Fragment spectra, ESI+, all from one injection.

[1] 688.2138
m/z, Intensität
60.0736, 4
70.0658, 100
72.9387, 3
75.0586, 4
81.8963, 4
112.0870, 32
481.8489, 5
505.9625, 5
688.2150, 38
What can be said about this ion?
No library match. No confident formula. Fragments with one fitting formula: 112.0870 C5H10N3+, 70.0658 C4H8N+. Possible markers: 70.0658 (proline immonium). It comes off at 4.1 min.

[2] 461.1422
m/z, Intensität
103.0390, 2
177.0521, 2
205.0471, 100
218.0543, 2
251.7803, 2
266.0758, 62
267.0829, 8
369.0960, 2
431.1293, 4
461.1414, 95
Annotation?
Ion C21H26NaO10+, likely [M+Na]+ of C21H26O10; structure open. Confidence 0.88. It comes off at 4.1 min.
Fragment ions: 205.0471: C9H10NaO4+; 266.0758: C11H15NaO6+•; 267.0829: C11H16NaO6+; 461.1414: C21H26NaO10+ precursor
Structure candidates for C21H26O10 [M+Na]+, most likely first: 0.23 COc1cc(C(=O)C(CO)Oc2c(OC)cc(C(O)C(O)CO)cc2OC)ccc1O (in silico); 0.77 none of these

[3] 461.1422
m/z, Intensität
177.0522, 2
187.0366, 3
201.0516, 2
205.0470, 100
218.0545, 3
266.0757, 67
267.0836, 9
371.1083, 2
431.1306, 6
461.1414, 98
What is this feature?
Ion C21H26NaO10+, likely [M+Na]+ of C21H26O10; structure open. Confidence 0.88. It comes off at 4.1 min.
Fragment ions: 205.0470: C9H10NaO4+; 266.0757: C11H15NaO6+•; 267.0836: C11H16NaO6+; 431.1306: C20H24NaO9+; 461.1414: C21H26NaO10+ precursor
Structure candidates for C21H26O10 [M+Na]+, most likely first: 0.23 COc1cc(C(=O)C(CO)Oc2c(OC)cc(C(O)C(O)CO)cc2OC)ccc1O (in silico); 0.77 none of these

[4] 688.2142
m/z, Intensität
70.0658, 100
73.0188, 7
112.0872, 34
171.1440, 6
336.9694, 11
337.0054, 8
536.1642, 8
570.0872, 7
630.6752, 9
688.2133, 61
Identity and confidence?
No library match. Candidate ion formulas, none certain: C35H34N3O12+ (score 0.10, explains 58%). Fragments with one fitting formula: 70.0658 C4H8N+. Possible markers: 70.0658 (proline immonium). It comes off at 4.1 min.

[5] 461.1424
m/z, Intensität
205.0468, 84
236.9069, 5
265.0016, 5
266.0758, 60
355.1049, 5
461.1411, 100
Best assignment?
Ion C21H26NaO10+, likely [M+Na]+ of C21H26O10; structure open. A better scan would help confirm this. Confidence 0.82. It comes off at 4.1 min.
Fragment ions: 205.0468: C9H10NaO4+; 266.0758: C11H15NaO6+•; 461.1411: C21H26NaO10+ precursor
Structure candidates for C21H26O10 [M+Na]+, most likely first: 0.19 COc1cc(C(=O)C(CO)Oc2c(OC)cc(C(O)C(O)CO)cc2OC)ccc1O (in silico); 0.81 none of these

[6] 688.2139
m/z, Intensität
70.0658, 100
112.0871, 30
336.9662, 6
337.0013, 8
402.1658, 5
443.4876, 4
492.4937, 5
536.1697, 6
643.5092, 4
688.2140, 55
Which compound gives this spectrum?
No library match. Candidate ion formulas, none certain: C35H34N3O12+ (score 0.12, explains 74%). Fragments with one fitting formula: 112.0871 C5H10N3+, 70.0658 C4H8N+. Possible markers: 70.0658 (proline immonium). It comes off at 4.1 min.

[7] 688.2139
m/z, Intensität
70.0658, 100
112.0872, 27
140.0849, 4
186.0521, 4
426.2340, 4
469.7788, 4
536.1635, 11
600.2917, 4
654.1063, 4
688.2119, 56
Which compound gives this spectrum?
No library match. Candidate ion formulas, none certain: C35H34N3O12+ (score 0.08, explains 73%). Fragments with one fitting formula: 70.0658 C4H8N+. Possible markers: 70.0658 (proline immonium). It comes off at 4.1 min.

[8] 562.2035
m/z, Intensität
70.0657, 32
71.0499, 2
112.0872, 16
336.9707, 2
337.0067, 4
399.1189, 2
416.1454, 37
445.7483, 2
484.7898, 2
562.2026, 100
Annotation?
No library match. Candidate ion formulas, none certain: C26H32N3O11+ (score 0.14, explains 80%). Mass differences fit C6H10O4 to 416.1454. Fragments with one fitting formula: 70.0657 C4H8N+. Possible markers: 70.0657 (proline immonium). It comes off at 4.1 min.

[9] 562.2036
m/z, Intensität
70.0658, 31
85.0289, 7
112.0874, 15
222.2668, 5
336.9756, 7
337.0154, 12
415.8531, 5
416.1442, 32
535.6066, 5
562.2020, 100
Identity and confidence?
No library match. No confident formula. Mass differences fit C6H10O4 to 416.1442. Fragments with one fitting formula: 85.0289 C4H5O2+, 70.0658 C4H8N+. Possible markers: 70.0658 (proline immonium). It comes off at 4.2 min.

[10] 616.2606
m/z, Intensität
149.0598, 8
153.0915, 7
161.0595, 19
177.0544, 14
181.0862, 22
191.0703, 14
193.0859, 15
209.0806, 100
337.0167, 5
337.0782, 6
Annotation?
Tentatively COc1cc(C=CCO)cc(OC)c1OC(CO)C(O)c1cc(OC)c(OC2OC(CO)C(O)C(O)C2O)c(OC)c1 or a related isomer (C28H38O14, [M+NH4]+). Confidence 0.52. It comes off at 4.2 min.
Fragment ions: 149.0598: C9H9O2+; 153.0915: C9H13O2+; 161.0595: C10H9O2+; 177.0544: C10H9O3+; 181.0862: C10H13O3+; 191.0703: C11H11O3+; 193.0859: C11H13O3+; 209.0806: C11H13O4+; 337.0782: C12H17O11+
Structure candidates for C28H38O14 [M+NH4]+, most likely first: 0.11 COc1cc(C=CCO)cc(OC)c1OC(CO)C(O)c1cc(OC)c(OC2OC(CO)C(O)C(O)C2O)c(OC)c1; 0.09 COc1cc(C(O)C(COC2OC(CO)C(O)C(O)C2O)Oc2c(OC)cc(C=CCO)cc2OC)cc(OC)c1O; 0.04 COc1cc(C(O)C(CO)Oc2c(OC)cc(C=CCOC3OC(CO)C(O)C(O)C3O)cc2OC)cc(OC)c1O; 0.03 COc1cc(C(O)C(COC2C(O)OC(CO)C(O)C2O)Oc2c(OC)cc(C=CCO)cc2OC)cc(OC)c1O; 0.73 none of these

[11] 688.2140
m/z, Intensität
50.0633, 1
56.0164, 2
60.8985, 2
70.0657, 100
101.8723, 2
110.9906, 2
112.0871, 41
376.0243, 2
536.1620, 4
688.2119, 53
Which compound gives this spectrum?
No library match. Candidate ion formulas, none certain: C35H34N3O12+ (score 0.09, explains 75%). Fragments with one fitting formula: 112.0871 C5H10N3+, 70.0657 C4H8N+. Possible markers: 70.0657 (proline immonium). It comes off at 4.2 min.

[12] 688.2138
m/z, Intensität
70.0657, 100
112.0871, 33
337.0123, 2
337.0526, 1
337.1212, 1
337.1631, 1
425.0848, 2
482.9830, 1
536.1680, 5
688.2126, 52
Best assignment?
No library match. No confident formula. Fragments with one fitting formula: 112.0871 C5H10N3+, 70.0657 C4H8N+. Possible markers: 70.0657 (proline immonium). It comes off at 4.2 min.

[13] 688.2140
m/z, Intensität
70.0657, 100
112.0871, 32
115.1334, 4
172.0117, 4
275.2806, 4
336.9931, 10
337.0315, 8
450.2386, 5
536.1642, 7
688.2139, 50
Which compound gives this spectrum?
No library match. Candidate ion formulas, none certain: C35H34N3O12+ (score 0.09, explains 78%). Fragments with one fitting formula: 70.0657 C4H8N+. Possible markers: 70.0657 (proline immonium). It comes off at 4.2 min.

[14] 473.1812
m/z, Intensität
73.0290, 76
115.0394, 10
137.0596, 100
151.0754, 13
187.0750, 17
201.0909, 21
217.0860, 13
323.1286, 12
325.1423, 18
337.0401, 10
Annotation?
Tentative composition C25H29O9+. Confidence 0.81. It comes off at 4.3 min.
Fragment ions: 73.0290: C3H5O2+; 115.0394: C5H7O3+; 137.0596: C8H9O2+; 151.0754: C9H11O2+; 187.0750: C12H11O2+; 201.0909: C13H13O2+; 217.0860: C13H13O3+; 323.1286: C20H19O4+; 325.1423: C20H21O4+

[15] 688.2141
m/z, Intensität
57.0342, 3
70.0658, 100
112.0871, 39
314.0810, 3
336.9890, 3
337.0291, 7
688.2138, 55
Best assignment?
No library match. Candidate ion formulas, none certain: C35H34N3O12+ (score 0.10, explains 93%). Fragments with one fitting formula: 112.0871 C5H10N3+, 70.0658 C4H8N+. Possible markers: 70.0658 (proline immonium). It comes off at 4.3 min.

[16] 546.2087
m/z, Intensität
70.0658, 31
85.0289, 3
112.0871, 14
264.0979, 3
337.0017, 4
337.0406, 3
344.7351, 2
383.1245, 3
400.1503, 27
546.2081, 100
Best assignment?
Ion C29H33NNaO8+, likely [M+Na]+ of C29H33NO8; structure open. Another ion of the same compound would help confirm this. Confidence 0.72. It comes off at 4.3 min.
Fragment ions: 70.0658: C4H8N+; 85.0289: C4H5O2+; 264.0979: C12H17NaO5+•; 383.1245: C23H20NaO4+; 546.2081: C29H33NNaO8+ precursor

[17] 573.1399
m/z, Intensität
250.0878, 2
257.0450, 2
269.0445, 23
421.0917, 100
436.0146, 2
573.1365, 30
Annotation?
Tentative composition C31H25O11+. Confidence 0.62. It comes off at 4.4 min.
Fragment ions: 269.0445: C15H9O5+; 421.0917: C23H17O8+; 573.1365: C31H25O11+ precursor

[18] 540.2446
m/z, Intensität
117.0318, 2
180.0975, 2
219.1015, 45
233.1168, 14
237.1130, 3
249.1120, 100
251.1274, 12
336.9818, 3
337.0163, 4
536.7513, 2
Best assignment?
Tentatively COc1cc(C2c3c(cc(OC)c(O)c3OC)CC(CO)C2COC2OCC(O)C(O)C2O)ccc1O or a related isomer (C26H34O11, [M+NH4]+). Confidence 0.52. It comes off at 4.4 min.
Fragment ions: 219.1015: C13H15O3+; 233.1168: C14H17O3+; 249.1120: C14H17O4+; 251.1274: C14H19O4+
Structure candidates for C26H34O11 [M+NH4]+, most likely first: 0.14 COc1cc(C2c3c(cc(OC)c(O)c3OC)CC(CO)C2COC2OCC(O)C(O)C2O)ccc1O; 0.86 none of these

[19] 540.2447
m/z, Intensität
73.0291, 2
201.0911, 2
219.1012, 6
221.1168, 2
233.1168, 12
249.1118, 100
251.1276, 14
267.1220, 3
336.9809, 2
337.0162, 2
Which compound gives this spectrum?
Tentatively COc1cc(C2c3c(cc(OC)c(O)c3OC)CC(CO)C2COC2OCC(O)C(O)C2O)ccc1O or a related isomer (C26H34O11, [M+NH4]+). Confidence 0.52. It comes off at 4.5 min.
Fragment ions: 219.1012: C13H15O3+; 233.1168: C14H17O3+; 249.1118: C14H17O4+; 251.1276: C14H19O4+
Structure candidates for C26H34O11 [M+NH4]+, most likely first: 0.14 COc1cc(C2c3c(cc(OC)c(O)c3OC)CC(CO)C2COC2OCC(O)C(O)C2O)ccc1O; 0.86 none of these

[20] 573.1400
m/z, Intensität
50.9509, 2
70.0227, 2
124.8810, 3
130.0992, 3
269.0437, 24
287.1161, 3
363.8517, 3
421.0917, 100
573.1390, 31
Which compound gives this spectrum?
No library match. Candidate ion formulas, none certain: C31H25O11+ (score 0.40, explains 66%). It comes off at 4.5 min.

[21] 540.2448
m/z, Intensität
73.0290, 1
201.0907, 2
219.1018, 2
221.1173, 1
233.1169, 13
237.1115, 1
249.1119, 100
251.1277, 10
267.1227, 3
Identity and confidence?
Tentatively COc1cc(C2c3c(cc(OC)c(O)c3OC)CC(CO)C2COC2OCC(O)C(O)C2O)ccc1O or a related isomer (C26H34O11, [M+NH4]+). Likely class: Lignan glycosides. Confidence 0.52. It comes off at 4.5 min.
Fragment ions: 233.1169: C14H17O3+; 249.1119: C14H17O4+; 251.1277: C14H19O4+
Structure candidates for C26H34O11 [M+NH4]+, most likely first: 0.14 COc1cc(C2c3c(cc(OC)c(O)c3OC)CC(CO)C2COC2OCC(O)C(O)C2O)ccc1O; 0.86 none of these

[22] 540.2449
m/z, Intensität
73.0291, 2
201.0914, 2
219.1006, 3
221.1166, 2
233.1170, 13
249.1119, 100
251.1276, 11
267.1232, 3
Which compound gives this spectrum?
Tentatively COc1cc(C2c3c(cc(OC)c(O)c3OC)CC(CO)C2COC2OCC(O)C(O)C2O)ccc1O or a related isomer (C26H34O11, [M+NH4]+). Confidence 0.52. It comes off at 4.5 min.
Fragment ions: 233.1170: C14H17O3+; 249.1119: C14H17O4+; 251.1276: C14H19O4+
Structure candidates for C26H34O11 [M+NH4]+, most likely first: 0.14 COc1cc(C2c3c(cc(OC)c(O)c3OC)CC(CO)C2COC2OCC(O)C(O)C2O)ccc1O; 0.86 none of these

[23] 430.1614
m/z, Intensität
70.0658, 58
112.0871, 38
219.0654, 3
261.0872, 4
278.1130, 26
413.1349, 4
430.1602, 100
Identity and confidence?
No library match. Candidate ion formulas, none certain: C21H24N3O7+ (score 0.80, explains 100%). Top candidate: [M+H]+ of C21H23N3O7. If C21H24N3O7+: fragment formulas: 413.1349 C21H21N2O7+, 278.1130 C13H16N3O4+, 261.0872 C13H13N2O4+, 219.0654 C12H11O4+, 112.0871 C5H10N3+, 70.0658 C4H8N+. It comes off at 4.5 min.

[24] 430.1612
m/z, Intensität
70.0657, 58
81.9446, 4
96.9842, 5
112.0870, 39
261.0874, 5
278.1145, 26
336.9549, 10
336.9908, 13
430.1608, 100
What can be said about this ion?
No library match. Candidate ion formulas, none certain: C21H24N3O7+ (score 0.44, explains 66%). Fragments with one fitting formula: 112.0870 C5H10N3+, 70.0657 C4H8N+. Possible markers: 70.0657 (proline immonium). It comes off at 4.5 min.

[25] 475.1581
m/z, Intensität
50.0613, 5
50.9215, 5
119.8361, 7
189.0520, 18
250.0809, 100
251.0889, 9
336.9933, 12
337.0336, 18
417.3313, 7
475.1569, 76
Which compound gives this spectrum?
Ion C22H28NaO10+, likely [M+Na]+ of C22H28O10; structure open. A better scan would help confirm this. Confidence 0.86. It comes off at 4.6 min.
Fragment ions: 189.0520: C9H10NaO3+; 250.0809: C11H15NaO5+•; 251.0889: C11H16NaO5+; 475.1569: C22H28NaO10+ precursor

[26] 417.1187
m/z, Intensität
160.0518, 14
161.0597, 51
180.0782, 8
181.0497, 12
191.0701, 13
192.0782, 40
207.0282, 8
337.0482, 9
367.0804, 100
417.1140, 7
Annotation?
Tentatively Cleomiscosin C, COc1cc(C2Oc3c(OC)cc4ccc(=O)oc4c3OC2CO)cc(OC)c1O or a related isomer (C21H20O9, [M+H]+). Likely class: Coumarinolignans. Confidence 0.52. It comes off at 5.0 min.
Fragment ions: 160.0518: C10H8O2+•; 161.0597: C10H9O2+; 181.0497: C9H9O4+; 191.0701: C11H11O3+; 192.0782: C11H12O3+•; 207.0282: C10H7O5+; 367.0804: C20H15O7+; 417.1140: C21H21O9+ precursor
Structure candidates for C21H20O9 [M+H]+, most likely first: 0.23 Cleomiscosin C, COc1cc(C2Oc3c(OC)cc4ccc(=O)oc4c3OC2CO)cc(OC)c1O; 0.10 Clemiscosin D, COc1cc(C2Oc3c(c(OC)cc4ccc(=O)oc34)OC2CO)cc(OC)c1O; 0.04 Aleuritin, COc1cc(C2Oc3c(OC)cc4oc(=O)ccc4c3OC2CO)cc(OC)c1O; 0.63 none of these

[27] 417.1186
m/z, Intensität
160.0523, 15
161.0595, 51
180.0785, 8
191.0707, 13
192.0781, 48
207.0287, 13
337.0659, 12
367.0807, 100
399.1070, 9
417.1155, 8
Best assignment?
Tentatively Cleomiscosin C, COc1cc(C2Oc3c(OC)cc4ccc(=O)oc4c3OC2CO)cc(OC)c1O or a related isomer (C21H20O9, [M+H]+). Confidence 0.52. It comes off at 5.0 min.
Fragment ions: 160.0523: C10H8O2+•; 161.0595: C10H9O2+; 191.0707: C11H11O3+; 192.0781: C11H12O3+•; 207.0287: C10H7O5+; 367.0807: C20H15O7+; 399.1070: C21H19O8+; 417.1155: C21H21O9+ precursor
Structure candidates for C21H20O9 [M+H]+, most likely first: 0.23 Cleomiscosin C, COc1cc(C2Oc3c(OC)cc4ccc(=O)oc4c3OC2CO)cc(OC)c1O; 0.10 Clemiscosin D, COc1cc(C2Oc3c(c(OC)cc4ccc(=O)oc34)OC2CO)cc(OC)c1O; 0.04 Aleuritin, COc1cc(C2Oc3c(OC)cc4oc(=O)ccc4c3OC2CO)cc(OC)c1O; 0.63 none of these

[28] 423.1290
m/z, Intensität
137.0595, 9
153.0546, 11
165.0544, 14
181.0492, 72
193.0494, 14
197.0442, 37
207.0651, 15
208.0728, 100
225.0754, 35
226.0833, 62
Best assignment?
Tentatively COc1cc(C(=O)C(CO)Oc2c(OC)cc(C(=O)O)cc2OC)cc(OC)c1O or a related isomer (C20H22O10, [M+H]+). Confidence 0.52. It comes off at 5.1 min.
Fragment ions: 137.0595: C8H9O2+; 153.0546: C8H9O3+; 165.0544: C9H9O3+; 181.0492: C9H9O4+; 193.0494: C10H9O4+; 197.0442: C9H9O5+; 207.0651: C11H11O4+; 208.0728: C11H12O4+•; 225.0754: C11H13O5+; 226.0833: C11H14O5+•
Structure candidates for C20H22O10 [M+H]+, most likely first: 0.46 COc1cc(C(=O)C(CO)Oc2c(OC)cc(C(=O)O)cc2OC)cc(OC)c1O; 0.54 none of these

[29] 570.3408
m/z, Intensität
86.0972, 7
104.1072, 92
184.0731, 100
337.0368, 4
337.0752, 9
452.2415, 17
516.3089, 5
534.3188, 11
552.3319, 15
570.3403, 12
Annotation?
Tentatively the lipid LPC 18:1;O3 (C26H52NO10P, [M+H]+). Confidence 0.94. It comes off at 5.2 min.
Fragment ions: 86.0972: C5H12N+; 104.1072: C5H14NO+; 184.0731: C5H15NO4P+; 452.2415: C20H39NO8P+; 516.3089: C26H47NO7P+; 534.3188: C26H49NO8P+; 552.3319: C26H51NO9P+; 570.3403: C26H53NO10P+ precursor

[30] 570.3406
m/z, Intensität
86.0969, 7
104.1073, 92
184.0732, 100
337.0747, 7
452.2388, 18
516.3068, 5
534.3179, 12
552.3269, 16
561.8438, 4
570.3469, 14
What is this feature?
Tentatively the lipid LPC 18:1;O3 (C26H52NO10P, [M+H]+). Confidence 0.94. It comes off at 5.2 min.
Fragment ions: 86.0969: C5H12N+; 104.1073: C5H14NO+; 184.0732: C5H15NO4P+; 534.3179: C26H49NO8P+; 570.3469: C26H53NO10P+ precursor

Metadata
Organism or sample type: Litchi chinensis
MS platform: Orbitrap Fusion
Setting: botanical garden, adult live plants
Material: stem
Data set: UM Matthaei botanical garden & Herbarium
Tags: Plant peptides
